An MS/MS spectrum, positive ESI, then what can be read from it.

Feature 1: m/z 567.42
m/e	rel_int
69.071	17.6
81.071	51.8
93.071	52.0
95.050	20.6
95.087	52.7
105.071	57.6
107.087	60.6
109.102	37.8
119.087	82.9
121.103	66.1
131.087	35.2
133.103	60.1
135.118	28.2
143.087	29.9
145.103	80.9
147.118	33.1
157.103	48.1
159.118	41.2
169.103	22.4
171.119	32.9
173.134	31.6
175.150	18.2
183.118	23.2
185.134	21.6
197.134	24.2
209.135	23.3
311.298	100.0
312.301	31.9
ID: Small ions: 109.102 C8H13+, 107.087 C8H11+, 95.087 C7H11+, 93.071 C7H9+, 81.071 C6H9+, 69.071 C5H9+. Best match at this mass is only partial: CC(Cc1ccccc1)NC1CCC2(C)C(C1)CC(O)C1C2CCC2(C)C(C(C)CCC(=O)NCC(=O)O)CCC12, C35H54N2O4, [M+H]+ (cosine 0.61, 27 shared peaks). It comes off at 502 s.

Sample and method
Source: Euphorbiaceae
Instrument: Q-Exactive Plus
Preparation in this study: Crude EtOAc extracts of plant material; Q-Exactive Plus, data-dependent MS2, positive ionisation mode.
Setting: New Caledonia
Extract: ethyl acetate
Material: plant crude extract
Method: Q-Exactive Plus, ddMS2, positive mode
Title: New Caledonian Euphorbiaceae part1
Accession: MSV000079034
